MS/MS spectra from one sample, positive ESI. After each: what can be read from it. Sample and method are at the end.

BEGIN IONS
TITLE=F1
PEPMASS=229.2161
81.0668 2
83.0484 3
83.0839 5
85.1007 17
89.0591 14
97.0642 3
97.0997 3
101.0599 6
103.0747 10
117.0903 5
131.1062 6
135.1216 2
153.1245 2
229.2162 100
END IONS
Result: Likely formula C14H28O2 ([M+H]+, ion C14H29O2+). Observed at 9.0 min.
Peaks:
  229.2162: C14H29O2+ (precursor)
  131.1062: C7H15O2+ loss of C7H14
  117.0903: C6H13O2+ loss of C8H16
  103.0747: C5H11O2+ loss of C9H18
  101.0599: C5H9O2+ loss of C9H20
  97.0642: C6H9O+ loss of C8H20O
  85.1007: C6H13+ loss of C8H16O2
  83.0484: C5H7O+ loss of C9H22O

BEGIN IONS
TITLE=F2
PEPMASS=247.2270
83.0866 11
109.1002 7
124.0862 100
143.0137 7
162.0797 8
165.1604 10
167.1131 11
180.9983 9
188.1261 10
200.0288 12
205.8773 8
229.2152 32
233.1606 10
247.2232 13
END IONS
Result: Ion formula probably C14H31O3+. This ion alone may not settle the call. Much of the strong signal is not assigned to this ion. Observed at 9.0 min.

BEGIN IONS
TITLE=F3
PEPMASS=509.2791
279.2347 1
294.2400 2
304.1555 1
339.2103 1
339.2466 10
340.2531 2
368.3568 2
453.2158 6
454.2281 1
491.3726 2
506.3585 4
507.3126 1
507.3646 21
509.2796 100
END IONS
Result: Ion formula probably C29H43NaO4P+. This ion alone may not settle the call. Observed at 9.1 min.

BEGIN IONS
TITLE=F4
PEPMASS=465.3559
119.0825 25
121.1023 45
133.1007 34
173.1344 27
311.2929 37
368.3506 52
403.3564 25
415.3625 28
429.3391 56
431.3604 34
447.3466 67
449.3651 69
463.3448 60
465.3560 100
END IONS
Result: Ion formula probably C28H49O5+. This scan alone may not settle the call. Observed at 9.1 min.

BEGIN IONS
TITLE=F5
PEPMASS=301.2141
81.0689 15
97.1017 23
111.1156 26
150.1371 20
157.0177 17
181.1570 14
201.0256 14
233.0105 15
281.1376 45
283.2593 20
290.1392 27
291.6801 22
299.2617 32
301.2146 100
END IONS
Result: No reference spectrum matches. No formula scored well. Low-mass fragments fit 81.0689 C6H9+. Observed at 9.1 min.

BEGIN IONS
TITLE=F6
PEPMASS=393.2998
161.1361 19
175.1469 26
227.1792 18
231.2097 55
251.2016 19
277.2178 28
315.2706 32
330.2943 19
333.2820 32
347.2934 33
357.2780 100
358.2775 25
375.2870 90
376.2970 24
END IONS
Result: Composition C24H41O4+; not identified further. Observed at 9.2 min.

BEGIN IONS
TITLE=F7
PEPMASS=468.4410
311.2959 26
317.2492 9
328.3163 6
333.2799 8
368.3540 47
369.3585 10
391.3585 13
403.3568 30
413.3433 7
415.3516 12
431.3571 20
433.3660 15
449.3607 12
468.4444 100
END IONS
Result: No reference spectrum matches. No formula scored well. Observed at 9.2 min.

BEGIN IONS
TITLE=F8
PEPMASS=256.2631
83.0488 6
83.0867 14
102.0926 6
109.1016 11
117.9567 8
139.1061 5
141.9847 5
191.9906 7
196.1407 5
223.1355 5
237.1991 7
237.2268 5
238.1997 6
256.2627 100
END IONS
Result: Ion formula probably C16H34NO+. Observed at 9.2 min.

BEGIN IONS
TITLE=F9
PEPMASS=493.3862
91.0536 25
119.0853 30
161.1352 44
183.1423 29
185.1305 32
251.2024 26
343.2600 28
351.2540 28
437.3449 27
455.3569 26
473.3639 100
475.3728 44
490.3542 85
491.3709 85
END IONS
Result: Ion formula probably C30H53O5+. This scan alone may not settle the call. Observed at 9.2 min.

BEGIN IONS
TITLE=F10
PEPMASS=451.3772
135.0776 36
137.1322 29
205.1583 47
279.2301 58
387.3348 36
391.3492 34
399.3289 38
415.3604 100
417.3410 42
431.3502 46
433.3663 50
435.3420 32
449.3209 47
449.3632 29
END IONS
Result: Ion formula probably C28H51O4+. Much of the strong signal is not assigned to this ion. Observed at 9.2 min.

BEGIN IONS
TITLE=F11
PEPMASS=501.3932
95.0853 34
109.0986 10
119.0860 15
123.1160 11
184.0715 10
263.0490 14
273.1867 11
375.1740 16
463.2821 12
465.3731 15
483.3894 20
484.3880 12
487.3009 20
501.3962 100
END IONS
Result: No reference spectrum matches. No formula scored well. Low-mass fragments fit 123.1160 C9H15+, 95.0853 C7H11+. Observed at 9.2 min.

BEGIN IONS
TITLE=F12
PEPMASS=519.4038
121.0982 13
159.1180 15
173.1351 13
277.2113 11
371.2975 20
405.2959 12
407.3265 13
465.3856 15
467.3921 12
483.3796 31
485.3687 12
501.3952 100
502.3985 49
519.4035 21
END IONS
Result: Ion formula probably C32H55O5+. Observed at 9.2 min.

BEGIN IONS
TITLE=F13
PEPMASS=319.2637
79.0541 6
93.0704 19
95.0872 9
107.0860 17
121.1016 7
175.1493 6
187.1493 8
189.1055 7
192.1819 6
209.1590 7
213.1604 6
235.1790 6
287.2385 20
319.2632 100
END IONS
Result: Composition C21H35O2+; not identified further. This scan alone may not settle the call. Observed at 9.2 min.

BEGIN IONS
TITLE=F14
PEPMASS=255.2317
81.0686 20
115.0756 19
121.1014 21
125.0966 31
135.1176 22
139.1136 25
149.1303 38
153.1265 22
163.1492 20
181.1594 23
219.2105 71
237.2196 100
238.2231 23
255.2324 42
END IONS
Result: A weak lead: FA 16:1, C16H30O2, [M+H]+. Observed at 9.2 min.
Peaks:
  255.2324: C16H31O2+ (precursor)
  237.2196: C16H29O+ loss of H2O
  219.2105: C16H27+ loss of 2 H2O
  153.1265: C10H17O+ loss of C6H14O
  121.1014: C9H13+ loss of C7H18O2
  115.0756: C6H11O2+ loss of C10H20
  81.0686: C6H9+ loss of C10H22O2

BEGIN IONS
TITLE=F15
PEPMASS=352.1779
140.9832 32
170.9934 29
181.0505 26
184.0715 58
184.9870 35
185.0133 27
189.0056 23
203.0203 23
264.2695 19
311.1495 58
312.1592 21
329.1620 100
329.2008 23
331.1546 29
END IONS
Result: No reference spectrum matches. No formula scored well. Observed at 9.3 min.

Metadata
Species: Homo sapiens
MS platform: maXis 4G
Preparation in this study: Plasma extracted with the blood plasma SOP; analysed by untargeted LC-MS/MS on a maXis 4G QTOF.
Clinical group: healthy
Material: blood plasma
Title: Nobel twin study blood plasma
